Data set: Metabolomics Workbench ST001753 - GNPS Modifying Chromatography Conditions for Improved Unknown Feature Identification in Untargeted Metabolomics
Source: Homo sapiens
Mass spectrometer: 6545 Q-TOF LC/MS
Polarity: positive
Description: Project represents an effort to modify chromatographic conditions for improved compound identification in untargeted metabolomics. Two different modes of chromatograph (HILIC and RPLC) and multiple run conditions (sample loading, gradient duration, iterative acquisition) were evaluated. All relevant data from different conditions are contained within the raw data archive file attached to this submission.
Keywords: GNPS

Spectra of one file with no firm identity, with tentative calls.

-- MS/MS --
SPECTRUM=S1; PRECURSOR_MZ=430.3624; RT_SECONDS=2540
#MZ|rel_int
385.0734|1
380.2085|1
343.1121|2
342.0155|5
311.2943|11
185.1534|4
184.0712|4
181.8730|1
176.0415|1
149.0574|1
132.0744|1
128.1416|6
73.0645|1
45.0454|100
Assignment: By mass alone: 128.1416 C8H18N+. Formula candidates: C23H48N3O4+ 0.61. Top candidate: [M+H]+ of C23H47N3O4.

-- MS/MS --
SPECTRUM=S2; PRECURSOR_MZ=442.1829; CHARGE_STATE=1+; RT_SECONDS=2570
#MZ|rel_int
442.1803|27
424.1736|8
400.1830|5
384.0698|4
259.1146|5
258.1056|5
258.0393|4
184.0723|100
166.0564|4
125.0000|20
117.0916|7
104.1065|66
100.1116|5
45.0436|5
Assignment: By mass alone: 104.1065 C5H14NO+, 100.1116 C6H14N+. Commonly read as 104.1065 (choline), though other structures fit. Formula candidates: C22H29NNaO7+ 0.33.

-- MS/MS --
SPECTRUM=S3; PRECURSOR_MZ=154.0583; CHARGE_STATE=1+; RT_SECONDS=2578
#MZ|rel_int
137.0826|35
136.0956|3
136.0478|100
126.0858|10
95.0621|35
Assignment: Mass differences fit H2O to 136.0478. Tentative composition C4H9N3NaO2+.
Ranked candidates for C4H9N3O2 [M+Na]+: Creatine, CN(CC(=O)O)C(=N)N, p=48%; something else, p=52%

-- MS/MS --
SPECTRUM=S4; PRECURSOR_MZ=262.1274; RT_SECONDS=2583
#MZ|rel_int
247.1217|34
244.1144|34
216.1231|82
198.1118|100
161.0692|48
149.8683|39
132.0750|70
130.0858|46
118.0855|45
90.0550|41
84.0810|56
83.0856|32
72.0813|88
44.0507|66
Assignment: Mass differences fit CH2O2 to 216.1231, CH2O2 + H2O to 198.1118, C5H8O4 to 130.0858. Likely formula C11H19NO6 ([M+H]+, ion C11H20NO6+).

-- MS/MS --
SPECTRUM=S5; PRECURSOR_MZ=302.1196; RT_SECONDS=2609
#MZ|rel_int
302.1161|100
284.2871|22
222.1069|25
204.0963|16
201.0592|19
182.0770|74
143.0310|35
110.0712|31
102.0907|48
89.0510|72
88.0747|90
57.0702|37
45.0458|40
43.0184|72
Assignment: By mass alone: 88.0747 C4H10NO+, 57.0702 C4H9+, 43.0184 C2H3O+.

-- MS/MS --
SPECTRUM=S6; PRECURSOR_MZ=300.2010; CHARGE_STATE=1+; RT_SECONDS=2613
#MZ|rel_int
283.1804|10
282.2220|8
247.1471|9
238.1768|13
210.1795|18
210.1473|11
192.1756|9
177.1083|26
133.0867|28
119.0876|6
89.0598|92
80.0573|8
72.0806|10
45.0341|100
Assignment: [M+NH4]+ of C12H26O7, probably Hexaethylene glycol, OCCOCCOCCOCCOCCOCCO.
Ranked candidates for C12H26O7 [M+NH4]+: Hexaethylene glycol, OCCOCCOCCOCCOCCOCCO, p=87%; something else, p=13%

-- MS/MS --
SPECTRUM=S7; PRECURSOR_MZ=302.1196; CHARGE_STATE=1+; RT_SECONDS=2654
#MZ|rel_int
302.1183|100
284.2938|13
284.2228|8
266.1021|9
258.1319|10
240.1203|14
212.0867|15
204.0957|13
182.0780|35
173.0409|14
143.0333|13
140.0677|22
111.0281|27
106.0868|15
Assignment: Mass differences fit CO2 to 258.1319, C6H10O5 to 140.0677. Likely formula C11H21NO7 ([M+Na]+, ion C11H21NNaO7+). This scan alone may not settle the call.

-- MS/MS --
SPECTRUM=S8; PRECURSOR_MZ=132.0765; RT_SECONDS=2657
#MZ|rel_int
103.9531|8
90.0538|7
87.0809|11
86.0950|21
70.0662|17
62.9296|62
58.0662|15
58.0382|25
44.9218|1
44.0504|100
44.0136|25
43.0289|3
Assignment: Likely formula C4H9N3O2 ([M+H]+, ion C4H10N3O2+).
Ranked candidates for C4H9N3O2 [M+H]+: Creatine, CN(CC(=O)O)C(=N)N, p=15%; something else, p=85%

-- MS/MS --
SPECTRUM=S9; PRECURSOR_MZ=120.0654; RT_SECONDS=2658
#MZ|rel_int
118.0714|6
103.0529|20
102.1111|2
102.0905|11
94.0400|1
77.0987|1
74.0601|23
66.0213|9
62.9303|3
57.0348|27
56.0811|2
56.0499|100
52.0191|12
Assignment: Mass differences fit CH2O2 to 74.0601, CH2O2 + H2O to 56.0499. [M+H]+ of C4H9NO3, probably threonine, CC(O)C(N)C(=O)O.
Ranked candidates for C4H9NO3 [M+H]+: threonine, CC(O)C(N)C(=O)O, p=72%; N-(1,2-dihydroxypropyl)formamide, CC(O)C(O)NC=O, p=4%; something else, p=24%

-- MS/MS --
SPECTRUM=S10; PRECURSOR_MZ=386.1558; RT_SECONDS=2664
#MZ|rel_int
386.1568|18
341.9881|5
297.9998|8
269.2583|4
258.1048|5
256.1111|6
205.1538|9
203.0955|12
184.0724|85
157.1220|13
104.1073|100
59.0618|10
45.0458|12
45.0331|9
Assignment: A weak lead: LPC 6:1;O2, C14H28NO9P, [M+H]+.

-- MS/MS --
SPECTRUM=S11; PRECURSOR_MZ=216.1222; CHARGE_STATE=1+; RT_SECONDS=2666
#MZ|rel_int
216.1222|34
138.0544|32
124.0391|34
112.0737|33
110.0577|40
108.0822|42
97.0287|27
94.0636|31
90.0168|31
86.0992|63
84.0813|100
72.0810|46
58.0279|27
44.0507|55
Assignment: Mass differences fit C5H8O4 to 84.0813. Likely formula C10H17NO4 ([M+H]+, ion C10H18NO4+).

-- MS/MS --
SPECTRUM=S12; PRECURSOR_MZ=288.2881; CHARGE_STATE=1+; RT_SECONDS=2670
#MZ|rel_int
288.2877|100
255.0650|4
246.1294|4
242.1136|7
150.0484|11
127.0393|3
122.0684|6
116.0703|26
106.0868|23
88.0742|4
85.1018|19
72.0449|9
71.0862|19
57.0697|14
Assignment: Ion formula C17H38NO2+; adduct and structure open.
Ranked candidates for C17H34O2 [M+NH4]+: Methyl hexadecanoate, CCCCCCCCCCCCCCCC(=O)OC, p=30%; FA 17:0, CCCCCCCCCCCCCCCCC(=O)O, p=8%; something else, p=62%

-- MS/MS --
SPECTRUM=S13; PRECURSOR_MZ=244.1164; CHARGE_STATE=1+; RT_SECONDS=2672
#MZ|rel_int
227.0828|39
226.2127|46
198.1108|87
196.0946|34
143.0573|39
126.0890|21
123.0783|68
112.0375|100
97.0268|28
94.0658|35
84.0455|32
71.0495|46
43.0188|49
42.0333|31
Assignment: Mass differences fit CH2O2 to 198.1108. Tentative composition C11H18NO5+.

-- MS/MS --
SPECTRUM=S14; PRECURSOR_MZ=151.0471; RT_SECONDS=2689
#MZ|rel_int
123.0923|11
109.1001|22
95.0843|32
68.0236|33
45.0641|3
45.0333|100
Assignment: By mass alone: 45.0333 C2H5O+.

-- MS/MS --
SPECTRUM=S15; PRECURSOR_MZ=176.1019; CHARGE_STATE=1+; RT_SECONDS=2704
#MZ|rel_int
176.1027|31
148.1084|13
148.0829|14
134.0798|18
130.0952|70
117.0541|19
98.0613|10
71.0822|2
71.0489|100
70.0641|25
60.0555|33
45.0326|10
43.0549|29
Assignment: Mass differences fit CO to 148.1084. [M+H]+ of C6H13N3O3; best candidate, uncertain: 5-Guanidino-2-hydroxypentanoic acid, N=C(N)NCCCC(O)C(=O)O.
Ranked candidates for C6H13N3O3 [M+H]+: 5-Guanidino-2-hydroxypentanoic acid, N=C(N)NCCCC(O)C(=O)O, p=60%; something else, p=40%
